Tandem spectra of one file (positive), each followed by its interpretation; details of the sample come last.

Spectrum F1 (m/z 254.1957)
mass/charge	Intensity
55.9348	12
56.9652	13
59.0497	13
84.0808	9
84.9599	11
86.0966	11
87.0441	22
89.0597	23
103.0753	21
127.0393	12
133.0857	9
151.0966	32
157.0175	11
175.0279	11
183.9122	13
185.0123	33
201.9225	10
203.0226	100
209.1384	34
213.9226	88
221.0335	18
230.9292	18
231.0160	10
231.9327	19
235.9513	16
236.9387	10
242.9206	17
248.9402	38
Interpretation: Tentative composition C11H28NO5+. This scan alone may not settle the call. Much of the strong signal is not assigned to this ion. Retention time: 66 s.

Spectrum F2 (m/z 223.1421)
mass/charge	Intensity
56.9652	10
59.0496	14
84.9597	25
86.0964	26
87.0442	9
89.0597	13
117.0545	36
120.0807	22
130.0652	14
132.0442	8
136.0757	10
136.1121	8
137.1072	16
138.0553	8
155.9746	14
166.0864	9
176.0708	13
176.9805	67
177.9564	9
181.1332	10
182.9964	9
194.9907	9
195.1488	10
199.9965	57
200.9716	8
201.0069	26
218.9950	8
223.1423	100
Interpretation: Ion formula C10H20N2NaO2+; adduct and structure open. Another ion of the same compound would help confirm this. Retention time: 67 s.

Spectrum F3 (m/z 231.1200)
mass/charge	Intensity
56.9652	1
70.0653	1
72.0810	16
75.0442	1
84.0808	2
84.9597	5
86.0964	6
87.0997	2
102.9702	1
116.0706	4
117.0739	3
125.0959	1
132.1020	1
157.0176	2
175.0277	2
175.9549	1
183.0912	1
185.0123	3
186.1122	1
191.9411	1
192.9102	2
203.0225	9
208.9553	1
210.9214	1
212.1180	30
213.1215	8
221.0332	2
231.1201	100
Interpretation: Fragments with one fitting formula: 86.0964 C5H12N+, 84.0808 C5H10N+, 72.0810 C4H10N+. Possible markers: 86.0964 (leucine or isoleucine immonium). No confident formula. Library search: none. Retention time: 69 s.

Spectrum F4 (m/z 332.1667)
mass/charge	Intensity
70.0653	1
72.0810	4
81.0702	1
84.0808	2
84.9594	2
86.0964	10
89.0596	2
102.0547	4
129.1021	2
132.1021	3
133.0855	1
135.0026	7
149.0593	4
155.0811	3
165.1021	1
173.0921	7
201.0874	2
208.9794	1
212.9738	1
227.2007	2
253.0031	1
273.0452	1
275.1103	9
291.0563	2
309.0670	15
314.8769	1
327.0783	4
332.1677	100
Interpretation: Tentative composition C13H27NNaO7+. Another ion of the same compound would help confirm this. Retention time: 69 s.

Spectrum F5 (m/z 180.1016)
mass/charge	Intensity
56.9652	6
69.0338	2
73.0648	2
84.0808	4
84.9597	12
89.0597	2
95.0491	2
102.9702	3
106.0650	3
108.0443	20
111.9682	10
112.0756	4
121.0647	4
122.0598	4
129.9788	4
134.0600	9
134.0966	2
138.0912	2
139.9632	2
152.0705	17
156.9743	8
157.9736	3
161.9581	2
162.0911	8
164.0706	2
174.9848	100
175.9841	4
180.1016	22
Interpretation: Ion C10H14NO2+, likely [M+H]+ of C10H13NO2; structure open. Much of the strong signal is not assigned to this ion. Retention time: 70 s.

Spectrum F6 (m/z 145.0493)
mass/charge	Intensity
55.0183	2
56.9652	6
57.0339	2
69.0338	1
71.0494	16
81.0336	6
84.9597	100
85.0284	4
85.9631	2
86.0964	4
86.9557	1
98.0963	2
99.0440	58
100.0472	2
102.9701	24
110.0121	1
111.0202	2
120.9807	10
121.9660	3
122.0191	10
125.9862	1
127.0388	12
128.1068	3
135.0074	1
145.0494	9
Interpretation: Tentative composition C6H9O4+. Much of the strong signal is not assigned to this ion. Retention time: 70 s.

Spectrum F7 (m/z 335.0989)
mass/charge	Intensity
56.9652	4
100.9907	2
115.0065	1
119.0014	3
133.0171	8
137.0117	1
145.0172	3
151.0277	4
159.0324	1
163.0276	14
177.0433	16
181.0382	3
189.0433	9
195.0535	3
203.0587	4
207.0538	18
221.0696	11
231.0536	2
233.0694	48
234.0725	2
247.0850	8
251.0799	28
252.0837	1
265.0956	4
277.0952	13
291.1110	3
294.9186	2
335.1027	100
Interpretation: Reads as metal adduct ion. Retention time: 71 s.

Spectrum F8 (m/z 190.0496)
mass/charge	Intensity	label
56.9652	1
72.0446	1
84.9597	8
100.0756	24
101.0709	56
102.0550	2
102.0741	5
102.9701	1
130.0862	3
143.0814	17
144.0853	3
161.9580	2
162.0549	100	C9H8NO2+ (CO lost)
163.0280	1
163.0583	4
175.9552	3
184.9609	2
190.0497	72	precursor
Interpretation: Ion C10H8NO3+, likely [M+H]+ of C10H7NO3; structure open. Retention time: 71 s.
Candidates for C10H7NO3 [M+H]+, with the chance of each: Kynurenic acid, O=C(O)c1cc(=O)c2ccccc2[nH]1, p=0.33 | (8-hydroxyquinolin-2-yl) formate, O=COc1ccc2cccc(O)c2n1, p=0.10 | 4-acetyl-1,3-benzoxazole-2-carbaldehyde, CC(=O)c1cccc2oc(C=O)nc12, p=0.07 | something else, p=0.50

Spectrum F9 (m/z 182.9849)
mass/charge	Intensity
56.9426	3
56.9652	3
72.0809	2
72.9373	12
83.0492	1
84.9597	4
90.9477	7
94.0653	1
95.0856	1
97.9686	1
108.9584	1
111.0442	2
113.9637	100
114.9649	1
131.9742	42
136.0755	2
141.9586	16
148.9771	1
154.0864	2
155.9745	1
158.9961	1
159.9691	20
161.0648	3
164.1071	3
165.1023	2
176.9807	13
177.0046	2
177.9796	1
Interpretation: Reads as inorganic or metal-containing ion. Retention time: 71 s.

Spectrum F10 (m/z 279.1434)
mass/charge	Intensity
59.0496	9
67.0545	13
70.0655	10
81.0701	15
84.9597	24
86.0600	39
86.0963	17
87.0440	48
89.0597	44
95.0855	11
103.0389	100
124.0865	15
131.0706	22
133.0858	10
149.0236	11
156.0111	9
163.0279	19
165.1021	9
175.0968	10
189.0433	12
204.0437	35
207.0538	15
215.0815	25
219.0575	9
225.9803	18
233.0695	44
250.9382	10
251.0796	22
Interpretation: Fragments with one fitting formula: 131.0706 C6H11O3+, 124.0865 C6H10N3+, 103.0389 C4H7O3+, 95.0855 C7H11+, 89.0597 C4H9O2+, 87.0440 C4H7O2+, 86.0963 C5H12N+, 86.0600 C4H8NO+, 81.0701 C6H9+, 70.0655 C4H8N+, 67.0545 C5H7+, 59.0496 C3H7O+. Possible markers: 89.0597 (polyethylene glycol unit), 86.0963 (leucine or isoleucine immonium). No confident formula. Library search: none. Retention time: 71 s.

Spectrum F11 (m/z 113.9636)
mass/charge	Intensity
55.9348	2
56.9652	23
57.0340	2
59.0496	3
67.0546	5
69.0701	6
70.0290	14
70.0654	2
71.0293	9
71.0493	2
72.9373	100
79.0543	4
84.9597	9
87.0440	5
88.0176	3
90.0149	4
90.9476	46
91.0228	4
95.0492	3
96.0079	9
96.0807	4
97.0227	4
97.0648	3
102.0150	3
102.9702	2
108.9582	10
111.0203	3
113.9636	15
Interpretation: Probably not a sample metabolite as such: iron adduct ion, FeC2H4NO+. Retention time: 72 s.

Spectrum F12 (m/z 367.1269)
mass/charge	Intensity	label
119.0015	1
145.0176	1
163.0277	8
181.0385	1
189.0432	7	C11H6N2Na+
207.0539	15	C11H8N2NaO+
233.0696	23
251.0800	12
259.0847	2
277.0952	27	C15H14N2NaO2+ (C3H6O3 lost)
321.1218	100	C17H18N2NaO3+ (CH2O2 lost)
322.1250	5
Interpretation: Tentative composition C18H20N2NaO5+. Another ion of the same compound would help confirm this. Retention time: 74 s.

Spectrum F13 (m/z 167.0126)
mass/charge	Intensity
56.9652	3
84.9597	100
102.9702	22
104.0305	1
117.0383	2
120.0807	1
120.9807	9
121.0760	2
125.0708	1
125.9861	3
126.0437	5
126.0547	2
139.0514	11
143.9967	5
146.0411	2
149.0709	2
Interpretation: Probably not a sample metabolite as such: calcium adduct ion, CaC5H7N2O2+. Retention time: 74 s.

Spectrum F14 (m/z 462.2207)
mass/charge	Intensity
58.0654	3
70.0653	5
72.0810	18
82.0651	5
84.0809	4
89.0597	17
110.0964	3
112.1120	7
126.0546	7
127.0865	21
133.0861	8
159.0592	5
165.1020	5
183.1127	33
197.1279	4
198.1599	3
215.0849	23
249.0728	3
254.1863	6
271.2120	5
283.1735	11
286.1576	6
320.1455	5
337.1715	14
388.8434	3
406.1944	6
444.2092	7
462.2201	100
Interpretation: Precursor loses H2O to 444.2092. Fragments with one fitting formula: 112.1120 C7H14N+, 110.0964 C7H12N+, 89.0597 C4H9O2+, 84.0809 C5H10N+, 82.0651 C5H8N+, 72.0810 C4H10N+, 70.0653 C4H8N+, 58.0654 C3H8N+. Possible markers: 89.0597 (polyethylene glycol unit), 70.0653 (proline immonium). No confident formula. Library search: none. Retention time: 76 s.

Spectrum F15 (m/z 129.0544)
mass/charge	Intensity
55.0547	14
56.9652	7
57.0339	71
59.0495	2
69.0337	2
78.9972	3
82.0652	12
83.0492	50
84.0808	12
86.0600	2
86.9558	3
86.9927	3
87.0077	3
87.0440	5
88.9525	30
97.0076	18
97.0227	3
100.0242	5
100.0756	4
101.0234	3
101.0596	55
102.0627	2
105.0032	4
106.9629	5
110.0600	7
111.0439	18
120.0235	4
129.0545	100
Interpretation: Precursor loses H2O to 111.0439, CO to 101.0596, CH2O2 to 83.0492, C2H2O3 to 55.0547. Fragments with one fitting formula: 87.0440 C4H7O2+, 83.0492 C5H7O+, 57.0339 C3H5O+, 55.0547 C4H7+. No confident formula. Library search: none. Retention time: 78 s.

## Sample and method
Organism: Homo sapiens
Instrument: Q Exactive
Study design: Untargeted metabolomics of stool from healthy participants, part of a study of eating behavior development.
Sample: method: C18 RP-UHPLC, Q Exactive, positive mode; extract: ethanol-water (9:1); material: stool; clinical group: healthy
Data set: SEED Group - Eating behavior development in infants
Keywords: Metabolomics
